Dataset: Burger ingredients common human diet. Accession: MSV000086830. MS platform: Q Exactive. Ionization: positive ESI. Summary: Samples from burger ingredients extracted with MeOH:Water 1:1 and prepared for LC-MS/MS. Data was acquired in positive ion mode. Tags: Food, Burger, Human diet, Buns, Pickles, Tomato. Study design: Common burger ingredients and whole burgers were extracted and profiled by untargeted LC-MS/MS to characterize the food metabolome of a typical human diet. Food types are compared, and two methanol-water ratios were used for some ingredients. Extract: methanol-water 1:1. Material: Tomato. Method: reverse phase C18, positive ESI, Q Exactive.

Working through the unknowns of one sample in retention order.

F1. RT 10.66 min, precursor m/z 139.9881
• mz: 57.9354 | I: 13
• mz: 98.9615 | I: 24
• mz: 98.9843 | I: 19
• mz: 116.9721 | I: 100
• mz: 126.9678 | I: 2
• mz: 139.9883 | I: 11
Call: Likely inorganic or metal-containing ion. Confidence 0.80.

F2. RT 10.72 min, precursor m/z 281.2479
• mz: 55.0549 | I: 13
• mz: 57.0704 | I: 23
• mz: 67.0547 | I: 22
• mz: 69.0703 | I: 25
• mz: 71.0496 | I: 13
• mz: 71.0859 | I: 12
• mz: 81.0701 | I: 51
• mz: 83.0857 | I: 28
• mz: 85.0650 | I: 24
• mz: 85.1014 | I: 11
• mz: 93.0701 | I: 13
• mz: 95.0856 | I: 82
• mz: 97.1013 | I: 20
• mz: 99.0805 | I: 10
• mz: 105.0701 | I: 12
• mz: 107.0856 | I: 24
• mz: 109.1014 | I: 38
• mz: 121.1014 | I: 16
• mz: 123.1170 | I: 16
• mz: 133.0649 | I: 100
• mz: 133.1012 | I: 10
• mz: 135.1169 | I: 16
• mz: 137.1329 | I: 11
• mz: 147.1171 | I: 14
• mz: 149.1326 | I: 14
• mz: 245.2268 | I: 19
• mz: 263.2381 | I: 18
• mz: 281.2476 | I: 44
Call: Ion formula C18H33O2+; adduct and structure open. Confidence 1.00.
Annotated peaks: 55.0549: C4H7+ | 57.0704: C4H9+ | 67.0547: C5H7+ | 69.0703: C5H9+ | 71.0496: C4H7O+ | 71.0859: C5H11+ | 81.0701: C6H9+ | 83.0857: C6H11+ | 85.0650: C5H9O+ | 85.1014: C6H13+ | 93.0701: C7H9+ | 95.0856: C7H11+ | 97.1013: C7H13+ | 99.0805: C6H11O+ | 105.0701: C8H9+ | 107.0856: C8H11+ | 109.1014: C8H13+ | 123.1170: C9H15+ | 133.1012: C10H13+ | 135.1169: C10H15+ | 137.1329: C10H17+ | 147.1171: C11H15+ | 149.1326: C11H17+ | 245.2268: C18H29+ | 263.2381: C18H31O+ | 281.2476: C18H33O2+ precursor

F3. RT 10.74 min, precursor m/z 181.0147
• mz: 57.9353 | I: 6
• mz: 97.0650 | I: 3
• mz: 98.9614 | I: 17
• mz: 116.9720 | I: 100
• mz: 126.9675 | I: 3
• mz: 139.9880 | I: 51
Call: Likely inorganic or metal-containing ion. Confidence 0.80.

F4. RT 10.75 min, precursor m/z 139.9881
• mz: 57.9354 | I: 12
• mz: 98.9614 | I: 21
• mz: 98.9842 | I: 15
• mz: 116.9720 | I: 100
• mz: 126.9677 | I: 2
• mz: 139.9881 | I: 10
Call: Likely inorganic or metal-containing ion. Confidence 0.80.

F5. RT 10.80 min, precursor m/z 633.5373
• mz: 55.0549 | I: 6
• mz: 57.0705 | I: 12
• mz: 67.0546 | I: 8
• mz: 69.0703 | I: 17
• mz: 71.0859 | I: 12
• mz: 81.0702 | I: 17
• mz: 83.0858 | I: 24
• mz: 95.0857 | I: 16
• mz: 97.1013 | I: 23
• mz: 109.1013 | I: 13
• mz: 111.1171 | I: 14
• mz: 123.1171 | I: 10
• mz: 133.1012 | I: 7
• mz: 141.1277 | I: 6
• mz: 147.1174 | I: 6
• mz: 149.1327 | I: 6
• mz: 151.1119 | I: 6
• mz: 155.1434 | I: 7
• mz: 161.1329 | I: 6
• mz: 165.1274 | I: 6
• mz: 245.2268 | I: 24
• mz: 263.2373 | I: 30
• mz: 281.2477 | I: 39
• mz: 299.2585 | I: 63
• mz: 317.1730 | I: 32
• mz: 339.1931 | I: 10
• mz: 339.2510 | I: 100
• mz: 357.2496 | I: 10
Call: By mass alone: 165.1274 C11H17O+, 161.1329 C12H17+, 155.1434 C10H19O+, 151.1119 C10H15O+, 149.1327 C11H17+, 147.1174 C11H15+, 141.1277 C9H17O+, 133.1012 C10H13+, 123.1171 C9H15+, 111.1171 C8H15+, 109.1013 C8H13+, 97.1013 C7H13+, 95.0857 C7H11+, 83.0858 C6H11+, 81.0702 C6H9+, 71.0859 C5H11+, 69.0703 C5H9+, 67.0546 C5H7+.

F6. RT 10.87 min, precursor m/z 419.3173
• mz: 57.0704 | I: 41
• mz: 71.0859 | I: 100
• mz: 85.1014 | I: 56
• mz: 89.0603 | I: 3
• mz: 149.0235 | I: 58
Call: By mass alone: 85.1014 C6H13+, 71.0859 C5H11+, 57.0704 C4H9+. Formula candidates: C26H43O4+ (84% of fragment height). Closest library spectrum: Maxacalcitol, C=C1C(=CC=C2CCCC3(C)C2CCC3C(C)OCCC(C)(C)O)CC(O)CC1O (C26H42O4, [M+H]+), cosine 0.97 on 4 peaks; too weak to name it.

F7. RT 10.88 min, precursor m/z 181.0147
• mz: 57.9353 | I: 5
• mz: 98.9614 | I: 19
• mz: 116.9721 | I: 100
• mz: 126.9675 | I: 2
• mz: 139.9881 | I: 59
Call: Likely inorganic or metal-containing ion. Confidence 0.80.

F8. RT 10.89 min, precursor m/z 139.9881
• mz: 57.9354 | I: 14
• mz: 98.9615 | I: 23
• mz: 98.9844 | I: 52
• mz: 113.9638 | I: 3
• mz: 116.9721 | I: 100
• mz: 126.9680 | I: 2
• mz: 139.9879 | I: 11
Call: Likely inorganic or metal-containing ion. Confidence 0.80.

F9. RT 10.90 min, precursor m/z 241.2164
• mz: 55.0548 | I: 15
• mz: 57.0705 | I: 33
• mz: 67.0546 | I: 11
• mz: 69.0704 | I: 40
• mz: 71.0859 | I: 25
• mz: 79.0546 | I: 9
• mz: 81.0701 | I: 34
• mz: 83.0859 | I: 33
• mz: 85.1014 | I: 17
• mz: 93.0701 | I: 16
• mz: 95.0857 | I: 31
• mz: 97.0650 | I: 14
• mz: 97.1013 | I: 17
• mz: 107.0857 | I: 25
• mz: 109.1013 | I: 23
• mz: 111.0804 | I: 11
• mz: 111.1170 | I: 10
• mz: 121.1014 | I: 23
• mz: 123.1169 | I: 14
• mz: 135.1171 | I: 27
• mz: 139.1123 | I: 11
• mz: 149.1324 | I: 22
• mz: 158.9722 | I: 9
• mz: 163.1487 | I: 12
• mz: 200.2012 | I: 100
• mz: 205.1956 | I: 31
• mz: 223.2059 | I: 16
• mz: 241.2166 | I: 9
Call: Ion formula C15H29O2+; adduct and structure open. Confidence 1.00.
Annotated peaks: 55.0548: C4H7+ | 57.0705: C4H9+ | 67.0546: C5H7+ | 69.0704: C5H9+ | 71.0859: C5H11+ | 79.0546: C6H7+ | 81.0701: C6H9+ | 83.0859: C6H11+ | 85.1014: C6H13+ | 93.0701: C7H9+ | 95.0857: C7H11+ | 97.0650: C6H9O+ | 97.1013: C7H13+ | 107.0857: C8H11+ | 109.1013: C8H13+ | 111.0804: C7H11O+ | 111.1170: C8H15+ | 123.1169: C9H15+ | 139.1123: C9H15O+ | 163.1487: C12H19+ | 205.1956: C15H25+ | 223.2059: C15H27O+ | 241.2166: C15H29O2+ precursor

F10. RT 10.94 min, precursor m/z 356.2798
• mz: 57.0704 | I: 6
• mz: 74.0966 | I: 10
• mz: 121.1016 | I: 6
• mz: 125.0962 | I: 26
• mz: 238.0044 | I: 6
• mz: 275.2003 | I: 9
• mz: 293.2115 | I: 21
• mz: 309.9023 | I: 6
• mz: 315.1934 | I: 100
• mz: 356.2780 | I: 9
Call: Ion formula C20H38NO4+; adduct and structure open. A better scan would help confirm this. Some main peaks are unassigned, so the spectrum may be mixed.

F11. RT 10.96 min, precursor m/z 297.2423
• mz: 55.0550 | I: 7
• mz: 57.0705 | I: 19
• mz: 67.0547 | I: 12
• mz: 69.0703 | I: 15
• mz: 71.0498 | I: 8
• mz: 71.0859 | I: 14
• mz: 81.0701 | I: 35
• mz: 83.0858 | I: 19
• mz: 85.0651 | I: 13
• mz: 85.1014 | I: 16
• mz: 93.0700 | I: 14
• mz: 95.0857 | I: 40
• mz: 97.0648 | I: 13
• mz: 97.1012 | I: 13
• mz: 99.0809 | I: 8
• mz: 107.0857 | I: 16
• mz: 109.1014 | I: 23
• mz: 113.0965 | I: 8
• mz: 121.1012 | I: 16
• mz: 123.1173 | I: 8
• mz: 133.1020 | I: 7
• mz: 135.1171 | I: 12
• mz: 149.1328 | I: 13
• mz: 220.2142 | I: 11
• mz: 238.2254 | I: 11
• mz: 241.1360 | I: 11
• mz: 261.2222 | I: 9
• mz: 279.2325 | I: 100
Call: A weak lead: FA 18:2;O, C18H32O3, [M+H]+. Confidence 0.54.
Annotated peaks: 55.0550: C4H7+ | 57.0705: C4H9+ | 67.0547: C5H7+ | 69.0703: C5H9+ | 71.0498: C4H7O+ | 71.0859: C5H11+ | 81.0701: C6H9+ | 83.0858: C6H11+ | 85.0651: C5H9O+ | 85.1014: C6H13+ | 93.0700: C7H9+ | 95.0857: C7H11+ | 97.0648: C6H9O+ | 97.1012: C7H13+ | 99.0809: C6H11O+ | 107.0857: C8H11+ | 109.1014: C8H13+ | 113.0965: C7H13O+ | 123.1173: C9H15+ | 133.1020: C10H13+ | 135.1171: C10H15+ | 149.1328: C11H17+ | 261.2222: C18H29O+ | 279.2325: C18H31O2+

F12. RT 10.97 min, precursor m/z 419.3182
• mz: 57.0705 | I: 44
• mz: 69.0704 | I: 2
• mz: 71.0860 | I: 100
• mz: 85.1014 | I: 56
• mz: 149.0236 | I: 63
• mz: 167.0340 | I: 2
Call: By mass alone: 85.1014 C6H13+, 71.0860 C5H11+, 57.0705 C4H9+. Formula candidates: C23H47O4S+ (83% of fragment height).

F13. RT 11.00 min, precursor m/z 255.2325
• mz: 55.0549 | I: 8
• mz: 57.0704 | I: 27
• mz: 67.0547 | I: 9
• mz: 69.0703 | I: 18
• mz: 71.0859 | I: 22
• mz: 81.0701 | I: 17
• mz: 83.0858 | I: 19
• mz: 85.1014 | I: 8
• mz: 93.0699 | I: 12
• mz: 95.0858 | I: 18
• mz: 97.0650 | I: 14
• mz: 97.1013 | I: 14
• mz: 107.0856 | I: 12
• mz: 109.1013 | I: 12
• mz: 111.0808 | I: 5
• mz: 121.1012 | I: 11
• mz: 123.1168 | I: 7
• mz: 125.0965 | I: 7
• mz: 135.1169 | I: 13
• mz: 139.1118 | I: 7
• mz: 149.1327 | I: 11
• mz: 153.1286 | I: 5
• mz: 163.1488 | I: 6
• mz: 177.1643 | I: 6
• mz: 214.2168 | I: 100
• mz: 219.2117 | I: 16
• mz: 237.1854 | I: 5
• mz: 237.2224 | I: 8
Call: Ion formula C16H31O2+; adduct and structure open. Likely class: Fatty Acyls. Confidence 1.00.
Annotated peaks: 55.0549: C4H7+ | 57.0704: C4H9+ | 67.0547: C5H7+ | 69.0703: C5H9+ | 71.0859: C5H11+ | 81.0701: C6H9+ | 83.0858: C6H11+ | 85.1014: C6H13+ | 93.0699: C7H9+ | 95.0858: C7H11+ | 97.0650: C6H9O+ | 97.1013: C7H13+ | 107.0856: C8H11+ | 109.1013: C8H13+ | 111.0808: C7H11O+ | 123.1168: C9H15+ | 125.0965: C8H13O+ | 135.1169: C10H15+ | 139.1118: C9H15O+ | 177.1643: C13H21+ | 219.2117: C16H27+ | 237.2224: C16H29O+

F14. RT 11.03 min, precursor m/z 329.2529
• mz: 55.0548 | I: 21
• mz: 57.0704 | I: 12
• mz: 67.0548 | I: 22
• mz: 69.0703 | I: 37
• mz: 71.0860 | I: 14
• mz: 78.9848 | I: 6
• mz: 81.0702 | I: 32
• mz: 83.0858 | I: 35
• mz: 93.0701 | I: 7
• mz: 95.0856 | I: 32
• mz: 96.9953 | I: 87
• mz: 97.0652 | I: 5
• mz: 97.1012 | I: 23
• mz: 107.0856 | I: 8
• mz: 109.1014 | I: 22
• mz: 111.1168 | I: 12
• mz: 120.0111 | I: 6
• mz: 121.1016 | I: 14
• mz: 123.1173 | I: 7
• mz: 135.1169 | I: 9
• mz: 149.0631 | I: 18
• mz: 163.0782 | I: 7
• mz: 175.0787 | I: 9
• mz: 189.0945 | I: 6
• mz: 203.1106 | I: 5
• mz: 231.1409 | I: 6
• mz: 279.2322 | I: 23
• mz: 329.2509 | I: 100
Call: By mass alone: 123.1173 C9H15+, 111.1168 C8H15+, 109.1014 C8H13+, 107.0856 C8H11+, 97.1012 C7H13+, 97.0652 C6H9O+, 95.0856 C7H11+, 93.0701 C7H9+, 83.0858 C6H11+, 81.0702 C6H9+, 71.0860 C5H11+, 69.0703 C5H9+, 67.0548 C5H7+, 57.0704 C4H9+, 55.0548 C4H7+.

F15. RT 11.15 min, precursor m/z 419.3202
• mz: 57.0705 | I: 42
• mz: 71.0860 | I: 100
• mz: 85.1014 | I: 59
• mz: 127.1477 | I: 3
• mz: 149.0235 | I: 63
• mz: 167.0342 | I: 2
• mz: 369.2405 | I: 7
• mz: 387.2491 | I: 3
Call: By mass alone: 85.1014 C6H13+, 71.0860 C5H11+, 57.0705 C4H9+. Formula candidates: C23H47O4S+ (80% of fragment height).

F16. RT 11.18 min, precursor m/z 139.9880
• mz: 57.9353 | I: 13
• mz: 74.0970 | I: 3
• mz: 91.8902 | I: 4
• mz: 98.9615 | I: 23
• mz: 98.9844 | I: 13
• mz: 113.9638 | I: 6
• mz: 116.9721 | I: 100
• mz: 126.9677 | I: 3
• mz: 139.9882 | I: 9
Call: Likely inorganic or metal-containing ion. Confidence 0.80.

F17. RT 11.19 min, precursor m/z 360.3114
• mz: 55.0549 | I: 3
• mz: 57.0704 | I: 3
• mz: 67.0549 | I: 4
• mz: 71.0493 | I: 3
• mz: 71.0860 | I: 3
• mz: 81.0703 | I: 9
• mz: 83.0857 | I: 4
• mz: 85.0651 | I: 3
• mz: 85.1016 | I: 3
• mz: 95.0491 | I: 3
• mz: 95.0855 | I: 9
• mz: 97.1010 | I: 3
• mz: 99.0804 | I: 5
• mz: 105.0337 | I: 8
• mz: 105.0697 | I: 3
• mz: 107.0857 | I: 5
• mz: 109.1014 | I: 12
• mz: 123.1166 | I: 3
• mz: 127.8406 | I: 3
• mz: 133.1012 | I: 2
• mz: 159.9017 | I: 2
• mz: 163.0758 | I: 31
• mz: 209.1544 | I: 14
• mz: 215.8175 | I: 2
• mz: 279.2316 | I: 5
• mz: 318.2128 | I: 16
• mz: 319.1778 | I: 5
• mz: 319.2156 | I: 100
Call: By mass alone: 109.1014 C8H13+, 95.0855 C7H11+, 81.0703 C6H9+.

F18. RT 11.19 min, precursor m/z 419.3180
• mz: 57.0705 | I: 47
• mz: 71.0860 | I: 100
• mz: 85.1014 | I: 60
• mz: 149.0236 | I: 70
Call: By mass alone: 85.1014 C6H13+, 71.0860 C5H11+, 57.0705 C4H9+.

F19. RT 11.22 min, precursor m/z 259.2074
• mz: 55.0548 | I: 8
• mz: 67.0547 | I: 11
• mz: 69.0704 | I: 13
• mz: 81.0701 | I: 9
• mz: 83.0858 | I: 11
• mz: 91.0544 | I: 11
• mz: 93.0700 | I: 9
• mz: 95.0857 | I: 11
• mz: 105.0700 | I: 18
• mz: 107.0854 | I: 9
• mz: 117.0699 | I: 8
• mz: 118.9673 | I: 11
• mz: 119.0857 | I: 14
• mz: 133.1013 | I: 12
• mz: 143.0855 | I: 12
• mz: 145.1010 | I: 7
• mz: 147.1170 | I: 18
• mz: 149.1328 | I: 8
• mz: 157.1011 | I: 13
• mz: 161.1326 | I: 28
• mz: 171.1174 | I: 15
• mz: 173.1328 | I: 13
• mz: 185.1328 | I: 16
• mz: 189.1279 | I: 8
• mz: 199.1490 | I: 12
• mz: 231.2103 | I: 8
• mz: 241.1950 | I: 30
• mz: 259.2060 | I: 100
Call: By mass alone: 173.1328 C13H17+, 171.1174 C13H15+, 161.1326 C12H17+, 157.1011 C12H13+, 149.1328 C11H17+, 147.1170 C11H15+, 145.1010 C11H13+, 143.0855 C11H11+, 133.1013 C10H13+, 119.0857 C9H11+, 117.0699 C9H9+, 107.0854 C8H11+, 105.0700 C8H9+, 95.0857 C7H11+, 93.0700 C7H9+, 91.0544 C7H7+, 83.0858 C6H11+, 81.0701 C6H9+, 69.0704 C5H9+, 67.0547 C5H7+, 55.0548 C4H7+.
